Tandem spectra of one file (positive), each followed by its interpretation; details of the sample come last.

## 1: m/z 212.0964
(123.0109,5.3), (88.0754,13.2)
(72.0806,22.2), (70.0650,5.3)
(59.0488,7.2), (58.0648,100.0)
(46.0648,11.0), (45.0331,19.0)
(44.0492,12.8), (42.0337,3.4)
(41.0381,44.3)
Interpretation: Likely C[N+](C)(CCO)CCCS(=O)(=O)[O-] (C7H18NO4S, [M]+). RT = 1008 s.
Ranked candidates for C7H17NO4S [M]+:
- C[N+](C)(CCO)CCCS(=O)(=O)[O-] (0.81)
- none of these (0.19)
Peaks:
- 41.0381 C3H5+
- 44.0492 C2H6N+
- 45.0331 C2H5O+
- 46.0648 C2H8N+
- 58.0648 C3H8N+ dimethyliminium
- 59.0488 C3H7O+
- 70.0650 C4H8N+
- 72.0806 C4H10N+
- 88.0754 C4H10NO+
- 123.0109 C3H7O3S+ (C4H11NO lost)

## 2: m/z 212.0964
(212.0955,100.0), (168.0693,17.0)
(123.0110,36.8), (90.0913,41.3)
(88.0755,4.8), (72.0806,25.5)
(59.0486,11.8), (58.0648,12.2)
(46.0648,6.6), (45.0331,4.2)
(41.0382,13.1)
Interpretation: Composition C7H18NO4S+; not identified further. Likely class: Organic sulfonic acids and derivatives. RT = 1071 s.
Ranked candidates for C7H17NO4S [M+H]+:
- C[N+](C)(CCO)CCCS(=O)(=O)[O-] (0.30)
- none of these (0.70)
Peaks:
- 41.0382 C3H5+
- 45.0331 C2H5O+
- 46.0648 C2H8N+
- 58.0648 C3H8N+
- 59.0486 C3H7O+
- 72.0806 C4H10N+
- 88.0755 C4H10NO+
- 90.0913 C4H12NO+
- 123.0110 C3H7O3S+ (C4H11NO lost)
- 168.0693 C5H14NO3S+ (C2H4O lost)
- 212.0955 C7H18NO4S+ (precursor)

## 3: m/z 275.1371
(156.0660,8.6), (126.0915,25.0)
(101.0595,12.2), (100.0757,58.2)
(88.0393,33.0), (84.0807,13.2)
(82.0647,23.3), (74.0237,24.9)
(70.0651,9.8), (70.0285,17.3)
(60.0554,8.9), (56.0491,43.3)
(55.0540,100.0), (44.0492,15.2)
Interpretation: Likely formula C10H18N4O5 ([M+H]+, ion C10H19N4O5+). Likely class: Carboxylic acids and derivatives. This scan alone may not settle the call. RT = 1083 s.
Peaks:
- 44.0492 C2H6N+
- 55.0540 C4H7+
- 56.0491 C3H6N+
- 70.0285 C3H4NO+
- 70.0651 C4H8N+
- 74.0237 C2H4NO2+
- 82.0647 C5H8N+
- 84.0807 C5H10N+
- 88.0393 C3H6NO2+
- 100.0757 C5H10NO+
- 101.0595 C5H9O2+
- 126.0915 C7H12NO+
- 156.0660 C7H10NO3+

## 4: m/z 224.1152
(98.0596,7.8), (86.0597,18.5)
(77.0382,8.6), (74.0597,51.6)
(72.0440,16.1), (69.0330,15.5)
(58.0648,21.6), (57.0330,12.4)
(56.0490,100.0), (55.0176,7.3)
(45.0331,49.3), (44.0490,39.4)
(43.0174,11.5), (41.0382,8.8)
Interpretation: Candidate ion formulas, none certain: C9H22NOS2+ (score 0.14, explains 94%). By mass alone: 86.0597 C4H8NO+, 77.0382 C6H5+, 74.0597 C3H8NO+, 72.0440 C3H6NO+, 58.0648 C3H8N+, 57.0330 C3H5O+, 56.0490 C3H6N+, 45.0331 C2H5O+, 44.0490 C2H6N+, 43.0174 C2H3O+, 41.0382 C3H5+. RT = 998 s

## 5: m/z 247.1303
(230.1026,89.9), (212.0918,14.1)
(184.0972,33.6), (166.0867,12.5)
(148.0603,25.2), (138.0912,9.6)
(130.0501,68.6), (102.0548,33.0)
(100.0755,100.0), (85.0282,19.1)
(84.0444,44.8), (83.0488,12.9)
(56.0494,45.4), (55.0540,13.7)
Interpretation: Likely 2-(5-aminopentanoylamino)pentanedioic acid, NCCCCC(=O)NC(CCC(=O)O)C(=O)O (C10H18N2O5, [M+H]+). Likely class: Carboxylic acids and derivatives. RT = 1090 s.
Ranked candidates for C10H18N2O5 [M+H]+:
- 2-(5-aminopentanoylamino)pentanedioic acid, NCCCCC(=O)NC(CCC(=O)O)C(=O)O (0.76)
- 2-(4-aminopentanoylamino)pentanedioic acid, CC(N)CCC(=O)NC(CCC(=O)O)C(=O)O (0.04)
- none of these (0.20)
Peaks:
- 55.0540 C4H7+
- 56.0494 C3H6N+
- 83.0488 C5H7O+
- 84.0444 C4H6NO+
- 85.0282 C4H5O2+
- 100.0755 C5H10NO+ (*C(=O)CCCCN)
- 102.0548 C4H8NO2+
- 130.0501 C5H8NO3+
- 138.0912 C8H12NO+
- 148.0603 C5H10NO4+ (*NC(CCC(=O)O)C(=O)O)
- 166.0867 C9H12NO2+ (CH7NO3 lost)
- 184.0972 C9H14NO3+ (CH5NO2 lost)
- 212.0918 C10H14NO4+ (H2O + NH3 lost)
- 230.1026 C10H16NO5+ (NH3 lost)

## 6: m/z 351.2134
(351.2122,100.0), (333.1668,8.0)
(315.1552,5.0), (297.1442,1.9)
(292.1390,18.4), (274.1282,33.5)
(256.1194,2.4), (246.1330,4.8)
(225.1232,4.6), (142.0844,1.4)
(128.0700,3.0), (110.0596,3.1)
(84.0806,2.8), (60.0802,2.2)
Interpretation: By mass alone: 128.0700 C6H10NO2+, 110.0596 C6H8NO+, 84.0806 C5H10N+, 60.0802 C3H10N+. RT = 1096 s

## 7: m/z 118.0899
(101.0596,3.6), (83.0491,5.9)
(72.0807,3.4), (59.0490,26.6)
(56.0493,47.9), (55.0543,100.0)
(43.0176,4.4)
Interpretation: No annotation. RT = 1048 s

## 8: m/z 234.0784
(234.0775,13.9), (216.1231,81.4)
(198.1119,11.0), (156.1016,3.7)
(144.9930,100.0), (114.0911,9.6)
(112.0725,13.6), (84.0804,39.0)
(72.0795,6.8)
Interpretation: Likely formula C7H17NO4S ([M+Na]+, ion C7H17NNaO4S+). Likely class: Organic sulfonic acids and derivatives. RT = 1018 s.
Ranked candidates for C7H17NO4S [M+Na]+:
- C[N+](C)(CCO)CCCS(=O)(=O)[O-] (0.50)
- none of these (0.50)
Peaks:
- 84.0804 C5H10N+
- 112.0725 C4H11NNaO+
- 114.0911 C6H12NO+
- 144.9930 C3H6NaO3S+ (C4H11NO lost)
- 234.0775 C7H17NNaO4S+ (precursor)

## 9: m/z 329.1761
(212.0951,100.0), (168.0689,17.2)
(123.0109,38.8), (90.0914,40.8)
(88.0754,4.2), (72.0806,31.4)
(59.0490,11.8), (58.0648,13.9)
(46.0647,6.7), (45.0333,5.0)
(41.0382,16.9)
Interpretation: By mass alone: 90.0914 C4H12NO+, 72.0806 C4H10N+, 59.0490 C3H7O+, 58.0648 C3H8N+, 46.0647 C2H8N+, 45.0333 C2H5O+, 41.0382 C3H5+. RT = 1050 s

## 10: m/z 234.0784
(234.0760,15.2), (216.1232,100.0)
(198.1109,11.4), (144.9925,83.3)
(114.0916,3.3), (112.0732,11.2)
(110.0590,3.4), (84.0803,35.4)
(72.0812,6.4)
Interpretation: Likely formula C7H17NO4S ([M+Na]+, ion C7H17NNaO4S+). Likely class: Organic sulfonic acids and derivatives. This scan alone may not settle the call. RT = 1014 s.
Ranked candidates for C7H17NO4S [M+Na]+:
- C[N+](C)(CCO)CCCS(=O)(=O)[O-] (0.48)
- none of these (0.52)
Peaks:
- 72.0812 C4H10N+
- 84.0803 C5H10N+
- 112.0732 C4H11NNaO+
- 144.9925 C3H6NaO3S+ (C4H11NO lost)
- 234.0760 C7H17NNaO4S+ (precursor)

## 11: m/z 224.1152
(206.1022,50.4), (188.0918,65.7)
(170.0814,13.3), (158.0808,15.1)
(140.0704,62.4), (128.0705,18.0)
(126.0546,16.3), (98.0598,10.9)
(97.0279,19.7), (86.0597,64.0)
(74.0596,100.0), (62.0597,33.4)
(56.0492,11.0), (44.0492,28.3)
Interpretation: Likely formula C8H17NO6 ([M+H]+, ion C8H18NO6+). Likely class: Organooxygen compounds. RT = 997 s.
Peaks:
- 44.0492 C2H6N+
- 56.0492 C3H6N+
- 62.0597 C2H8NO+
- 74.0596 C3H8NO+
- 86.0597 C4H8NO+
- 97.0279 C5H5O2+
- 98.0598 C5H8NO+
- 126.0546 C6H8NO2+ (C2H10O4 lost)
- 128.0705 C6H10NO2+ (C2H8O4 lost)
- 140.0704 C7H10NO2+ (CH8O4 lost)
- 158.0808 C7H12NO3+ (CH6O3 lost)
- 170.0814 C8H12NO3+ (3 H2O lost)
- 188.0918 C8H14NO4+ (2 H2O lost)
- 206.1022 C8H16NO5+ (H2O lost)

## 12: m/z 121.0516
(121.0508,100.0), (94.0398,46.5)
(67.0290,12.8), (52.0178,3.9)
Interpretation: Likely Purine, c1ncc2nc[nH]c2n1 (C5H4N4, [M+H]+). RT = 1088 s.
Ranked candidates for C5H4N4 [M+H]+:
- Purine, c1ncc2nc[nH]c2n1 (0.86)
- none of these (0.14)
Peaks:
- 52.0178 C3H2N+ (C2H3N3 lost)
- 67.0290 C3H3N2+ (C2H2N2 lost)
- 94.0398 C4H4N3+ (HCN lost)
- 121.0508 C5H5N4+ (precursor)

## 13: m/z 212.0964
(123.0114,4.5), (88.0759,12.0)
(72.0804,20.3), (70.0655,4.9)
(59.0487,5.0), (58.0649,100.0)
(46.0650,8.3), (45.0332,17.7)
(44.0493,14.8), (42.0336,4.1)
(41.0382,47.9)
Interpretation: Likely C[N+](C)(CCO)CCCS(=O)(=O)[O-] (C7H18NO4S, [M]+). Likely class: Organic sulfonic acids and derivatives. RT = 1035 s.
Ranked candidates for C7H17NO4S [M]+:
- C[N+](C)(CCO)CCCS(=O)(=O)[O-] (0.81)
- none of these (0.19)
Peaks:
- 41.0382 C3H5+
- 42.0336 C2H4N+
- 44.0493 C2H6N+
- 45.0332 C2H5O+
- 46.0650 C2H8N+
- 58.0649 C3H8N+ dimethyliminium
- 59.0487 C3H7O+
- 70.0655 C4H8N+
- 72.0804 C4H10N+
- 88.0759 C4H10NO+
- 123.0114 C3H7O3S+ (C4H11NO lost)

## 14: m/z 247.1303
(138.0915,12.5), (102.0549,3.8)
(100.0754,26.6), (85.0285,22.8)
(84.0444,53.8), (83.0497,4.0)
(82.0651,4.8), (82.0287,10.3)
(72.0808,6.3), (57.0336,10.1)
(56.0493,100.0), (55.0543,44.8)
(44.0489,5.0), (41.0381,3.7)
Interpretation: Tentatively 2-(5-aminopentanoylamino)pentanedioic acid, NCCCCC(=O)NC(CCC(=O)O)C(=O)O (C10H18N2O5, [M+H]+). Likely class: Carboxylic acids and derivatives. RT = 1094 s.
Ranked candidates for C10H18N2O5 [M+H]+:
- 2-(5-aminopentanoylamino)pentanedioic acid, NCCCCC(=O)NC(CCC(=O)O)C(=O)O (0.67)
- none of these (0.33)
Peaks:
- 44.0489 C2H6N+
- 55.0543 C4H7+
- 56.0493 C3H6N+
- 57.0336 C3H5O+
- 72.0808 C4H10N+
- 82.0287 C4H4NO+
- 82.0651 C5H8N+
- 84.0444 C4H6NO+
- 85.0285 C4H5O2+
- 100.0754 C5H10NO+
- 138.0915 C8H12NO+

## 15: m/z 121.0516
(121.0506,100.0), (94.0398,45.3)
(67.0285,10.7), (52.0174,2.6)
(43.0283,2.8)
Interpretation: Likely Purine, c1ncc2nc[nH]c2n1 (C5H4N4, [M+H]+). RT = 982 s.
Ranked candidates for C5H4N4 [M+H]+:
- Purine, c1ncc2nc[nH]c2n1 (0.86)
- none of these (0.14)
Peaks:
- 52.0174 C3H2N+ (C2H3N3 lost)
- 67.0285 C3H3N2+ (C2H2N2 lost)
- 94.0398 C4H4N3+ (HCN lost)
- 121.0506 C5H5N4+ (precursor)

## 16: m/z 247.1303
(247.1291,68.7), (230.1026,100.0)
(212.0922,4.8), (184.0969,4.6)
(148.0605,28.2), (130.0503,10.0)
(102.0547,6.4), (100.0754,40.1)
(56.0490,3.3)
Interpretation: Likely 2-(5-aminopentanoylamino)pentanedioic acid, NCCCCC(=O)NC(CCC(=O)O)C(=O)O (C10H18N2O5, [M+H]+). Likely class: Carboxylic acids and derivatives. RT = 1093 s.
Ranked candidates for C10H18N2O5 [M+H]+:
- 2-(5-aminopentanoylamino)pentanedioic acid, NCCCCC(=O)NC(CCC(=O)O)C(=O)O (0.77)
- 2-(4-aminopentanoylamino)pentanedioic acid, CC(N)CCC(=O)NC(CCC(=O)O)C(=O)O (0.04)
- none of these (0.19)
Peaks:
- 100.0754 C5H10NO+ (*C(=O)CCCCN)
- 102.0547 C4H8NO2+
- 130.0503 C5H8NO3+
- 148.0605 C5H10NO4+ (*NC(CCC(=O)O)C(=O)O)
- 184.0969 C9H14NO3+ (CH5NO2 lost)
- 212.0922 C10H14NO4+ (H2O + NH3 lost)
- 230.1026 C10H16NO5+ (NH3 lost)
- 247.1291 C10H19N2O5+ (precursor)

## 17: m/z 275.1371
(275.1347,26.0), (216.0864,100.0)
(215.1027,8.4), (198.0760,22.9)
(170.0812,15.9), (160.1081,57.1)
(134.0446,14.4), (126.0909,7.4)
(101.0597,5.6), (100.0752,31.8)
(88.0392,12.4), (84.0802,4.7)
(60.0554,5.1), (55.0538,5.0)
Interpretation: Likely formula C10H18N4O5 ([M+H]+, ion C10H19N4O5+). Likely class: Carboxylic acids and derivatives. This scan alone may not settle the call. RT = 1083 s.
Peaks:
- 55.0538 C4H7+
- 84.0802 C5H10N+
- 88.0392 C3H6NO2+
- 100.0752 C5H10NO+
- 101.0597 C5H9O2+
- 126.0909 C7H12NO+
- 134.0446 C4H8NO4+
- 160.1081 C6H14N3O2+
- 170.0812 C8H12NO3+
- 198.0760 C9H12NO4+ (CH7N3O lost)
- 215.1027 C9H15N2O4+ (CH4N2O lost)
- 216.0864 C9H14NO5+ (CH5N3 lost)
- 275.1347 C10H19N4O5+ (precursor)

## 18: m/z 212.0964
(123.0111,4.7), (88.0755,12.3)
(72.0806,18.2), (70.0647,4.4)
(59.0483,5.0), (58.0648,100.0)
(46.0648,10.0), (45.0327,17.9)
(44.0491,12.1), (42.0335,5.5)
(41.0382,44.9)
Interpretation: Likely C[N+](C)(CCO)CCCS(=O)(=O)[O-] (C7H18NO4S, [M]+). Likely class: Organic sulfonic acids and derivatives. RT = 1040 s.
Ranked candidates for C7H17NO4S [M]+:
- C[N+](C)(CCO)CCCS(=O)(=O)[O-] (0.81)
- none of these (0.19)
Peaks:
- 41.0382 C3H5+
- 42.0335 C2H4N+
- 44.0491 C2H6N+
- 45.0327 C2H5O+
- 46.0648 C2H8N+
- 58.0648 C3H8N+ dimethyliminium
- 59.0483 C3H7O+
- 70.0647 C4H8N+
- 72.0806 C4H10N+
- 88.0755 C4H10NO+
- 123.0111 C3H7O3S+ (C4H11NO lost)

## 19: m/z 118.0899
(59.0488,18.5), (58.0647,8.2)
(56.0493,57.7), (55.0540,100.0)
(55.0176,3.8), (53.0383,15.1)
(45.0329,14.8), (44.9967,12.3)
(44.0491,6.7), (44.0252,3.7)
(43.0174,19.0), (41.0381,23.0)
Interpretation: Not annotated. RT = 1045 s

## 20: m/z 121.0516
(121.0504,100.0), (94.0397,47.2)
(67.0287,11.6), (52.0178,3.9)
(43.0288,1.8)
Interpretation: Likely Purine, c1ncc2nc[nH]c2n1 (C5H4N4, [M+H]+). RT = 1063 s.
Ranked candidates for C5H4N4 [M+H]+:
- Purine, c1ncc2nc[nH]c2n1 (0.86)
- none of these (0.14)
Peaks:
- 52.0178 C3H2N+ (C2H3N3 lost)
- 67.0287 C3H3N2+ (C2H2N2 lost)
- 94.0397 C4H4N3+ (HCN lost)
- 121.0504 C5H5N4+ (precursor)

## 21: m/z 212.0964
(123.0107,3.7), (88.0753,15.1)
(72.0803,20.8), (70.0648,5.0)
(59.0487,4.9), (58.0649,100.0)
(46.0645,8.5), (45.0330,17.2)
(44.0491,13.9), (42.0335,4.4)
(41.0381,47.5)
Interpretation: Likely C[N+](C)(CCO)CCCS(=O)(=O)[O-] (C7H18NO4S, [M]+). RT = 978 s.
Ranked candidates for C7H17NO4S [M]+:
- C[N+](C)(CCO)CCCS(=O)(=O)[O-] (0.81)
- none of these (0.19)
Peaks:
- 41.0381 C3H5+
- 42.0335 C2H4N+
- 44.0491 C2H6N+
- 45.0330 C2H5O+
- 46.0645 C2H8N+
- 58.0649 C3H8N+ dimethyliminium
- 59.0487 C3H7O+
- 70.0648 C4H8N+
- 72.0803 C4H10N+
- 88.0753 C4H10NO+

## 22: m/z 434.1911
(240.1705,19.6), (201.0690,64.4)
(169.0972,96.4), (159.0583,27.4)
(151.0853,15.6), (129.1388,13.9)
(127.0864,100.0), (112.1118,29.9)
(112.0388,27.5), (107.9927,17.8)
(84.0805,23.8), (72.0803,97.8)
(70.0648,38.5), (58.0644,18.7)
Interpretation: Likely formula C17H31N5O4S2 ([M+H]+, ion C17H32N5O4S2+). Likely class: Carboxylic acids and derivatives. RT = 1043 s.
Peaks:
- 58.0644 C3H8N+
- 70.0648 C4H8N+
- 72.0803 C4H10N+
- 84.0805 C5H10N+
- 107.9927 C2H6NS2+
- 112.0388 C5H6NO2+
- 112.1118 C7H14N+
- 127.0864 C6H11N2O+
- 129.1388 C7H17N2+
- 151.0853 C6H9N5+•
- 159.0583 C6H11N2OS+
- 169.0972 C8H13N2O2+
- 240.1705 C12H22N3O2+

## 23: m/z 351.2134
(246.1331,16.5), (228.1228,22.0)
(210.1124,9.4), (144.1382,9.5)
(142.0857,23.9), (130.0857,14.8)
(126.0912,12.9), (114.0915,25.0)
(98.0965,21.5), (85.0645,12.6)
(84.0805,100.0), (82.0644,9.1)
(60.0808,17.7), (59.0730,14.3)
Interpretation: By mass alone: 144.1382 C8H18NO+, 142.0857 C7H12NO2+, 130.0857 C6H12NO2+, 126.0912 C7H12NO+, 114.0915 C6H12NO+, 98.0965 C6H12N+, 85.0645 C5H9O+, 84.0805 C5H10N+, 60.0808 C3H10N+. RT = 1085 s

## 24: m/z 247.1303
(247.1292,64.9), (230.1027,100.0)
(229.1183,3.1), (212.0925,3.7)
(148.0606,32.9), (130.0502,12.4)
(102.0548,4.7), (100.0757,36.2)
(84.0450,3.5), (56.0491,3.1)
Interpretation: Likely 2-(5-aminopentanoylamino)pentanedioic acid, NCCCCC(=O)NC(CCC(=O)O)C(=O)O (C10H18N2O5, [M+H]+). Likely class: Carboxylic acids and derivatives. RT = 1089 s.
Ranked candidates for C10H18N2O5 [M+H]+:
- 2-(5-aminopentanoylamino)pentanedioic acid, NCCCCC(=O)NC(CCC(=O)O)C(=O)O (0.76)
- 2-(4-aminopentanoylamino)pentanedioic acid, CC(N)CCC(=O)NC(CCC(=O)O)C(=O)O (0.04)
- none of these (0.20)
Peaks:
- 100.0757 C5H10NO+ (*C(=O)CCCCN)
- 102.0548 C4H8NO2+
- 130.0502 C5H8NO3+
- 148.0606 C5H10NO4+ (*NC(CCC(=O)O)C(=O)O)
- 230.1027 C10H16NO5+ (NH3 lost)
- 247.1292 C10H19N2O5+ (precursor)

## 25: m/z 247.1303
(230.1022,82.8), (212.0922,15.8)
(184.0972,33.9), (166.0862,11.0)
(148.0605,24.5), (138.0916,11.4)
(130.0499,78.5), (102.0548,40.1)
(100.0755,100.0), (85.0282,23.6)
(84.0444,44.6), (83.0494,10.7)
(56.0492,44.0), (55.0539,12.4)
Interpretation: Likely 2-(5-aminopentanoylamino)pentanedioic acid, NCCCCC(=O)NC(CCC(=O)O)C(=O)O (C10H18N2O5, [M+H]+). Likely class: Carboxylic acids and derivatives. RT = 1093 s.
Ranked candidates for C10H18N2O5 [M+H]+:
- 2-(5-aminopentanoylamino)pentanedioic acid, NCCCCC(=O)NC(CCC(=O)O)C(=O)O (0.76)
- 2-(4-aminopentanoylamino)pentanedioic acid, CC(N)CCC(=O)NC(CCC(=O)O)C(=O)O (0.04)
- none of these (0.20)
Peaks:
- 55.0539 C4H7+
- 56.0492 C3H6N+
- 83.0494 C5H7O+
- 84.0444 C4H6NO+
- 85.0282 C4H5O2+
- 100.0755 C5H10NO+ (*C(=O)CCCCN)
- 102.0548 C4H8NO2+
- 130.0499 C5H8NO3+
- 138.0916 C8H12NO+
- 148.0605 C5H10NO4+ (*NC(CCC(=O)O)C(=O)O)
- 166.0862 C9H12NO2+ (CH7NO3 lost)
- 184.0972 C9H14NO3+ (CH5NO2 lost)
- 212.0922 C10H14NO4+ (H2O + NH3 lost)
- 230.1022 C10H16NO5+ (NH3 lost)

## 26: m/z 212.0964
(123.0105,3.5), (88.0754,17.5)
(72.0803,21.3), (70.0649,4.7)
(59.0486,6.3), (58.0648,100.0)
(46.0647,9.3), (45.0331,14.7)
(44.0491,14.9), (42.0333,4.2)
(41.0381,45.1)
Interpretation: Likely C[N+](C)(CCO)CCCS(=O)(=O)[O-] (C7H18NO4S, [M]+). Likely class: Organic sulfonic acids and derivatives. RT = 1005 s.
Ranked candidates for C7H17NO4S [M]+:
- C[N+](C)(CCO)CCCS(=O)(=O)[O-] (0.81)
- none of these (0.19)
Peaks:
- 41.0381 C3H5+
- 42.0333 C2H4N+
- 44.0491 C2H6N+
- 45.0331 C2H5O+
- 46.0647 C2H8N+
- 58.0648 C3H8N+ dimethyliminium
- 59.0486 C3H7O+
- 70.0649 C4H8N+
- 72.0803 C4H10N+
- 88.0754 C4H10NO+

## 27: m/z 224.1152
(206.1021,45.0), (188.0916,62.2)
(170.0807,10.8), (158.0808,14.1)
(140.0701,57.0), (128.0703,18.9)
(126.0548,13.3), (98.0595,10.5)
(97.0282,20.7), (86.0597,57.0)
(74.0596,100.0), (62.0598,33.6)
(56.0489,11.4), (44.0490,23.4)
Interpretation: Likely formula C8H17NO6 ([M+H]+, ion C8H18NO6+). Likely class: Organooxygen compounds. RT = 1001 s.
Peaks:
- 44.0490 C2H6N+
- 56.0489 C3H6N+
- 62.0598 C2H8NO+
- 74.0596 C3H8NO+
- 86.0597 C4H8NO+
- 97.0282 C5H5O2+
- 98.0595 C5H8NO+
- 126.0548 C6H8NO2+ (C2H10O4 lost)
- 128.0703 C6H10NO2+ (C2H8O4 lost)
- 140.0701 C7H10NO2+ (CH8O4 lost)
- 158.0808 C7H12NO3+ (CH6O3 lost)
- 170.0807 C8H12NO3+ (3 H2O lost)
- 188.0916 C8H14NO4+ (2 H2O lost)
- 206.1021 C8H16NO5+ (H2O lost)

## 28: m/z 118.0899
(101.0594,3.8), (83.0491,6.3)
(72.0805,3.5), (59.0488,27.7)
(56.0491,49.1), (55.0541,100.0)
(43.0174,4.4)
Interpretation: Unknown. RT = 1044 s

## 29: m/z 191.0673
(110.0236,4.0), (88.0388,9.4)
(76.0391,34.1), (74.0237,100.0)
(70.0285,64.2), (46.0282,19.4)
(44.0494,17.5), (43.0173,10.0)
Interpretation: Tentatively H-ASP(GLY-OH)-OH, NC(CC(=O)NCC(=O)O)C(=O)O (C6H10N2O5, [M+H]+). Likely class: Carboxylic acids and derivatives. RT = 1086 s.
Ranked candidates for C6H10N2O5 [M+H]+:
- H-ASP(GLY-OH)-OH, NC(CC(=O)NCC(=O)O)C(=O)O (0.56)
- NC(CC(=O)O)C(=O)NCC(=O)O (0.08)
- none of these (0.36)
Peaks:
- 43.0173 C2H3O+
- 44.0494 C2H6N+
- 46.0282 CH4NO+
- 70.0285 C3H4NO+
- 74.0237 C2H4NO2+
- 76.0391 C2H6NO2+
- 88.0388 C3H6NO2+
- 110.0236 C5H4NO2+ (CH7NO3 lost)

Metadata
Sample origin: Mus musculus
Instrument: Agilent 6545 series quadrupole
Preparation in this study: Feces extracted with methanol-water (3:1) with 13C/15N internal standards; ZIC-pHILIC HILIC LC, Agilent 6545 QTOF, positive mode, data-dependent MS/MS, m/z 85-1200.
Sample: material: feces; mouse group: C; time: day 14; strain: C57BL/6
Data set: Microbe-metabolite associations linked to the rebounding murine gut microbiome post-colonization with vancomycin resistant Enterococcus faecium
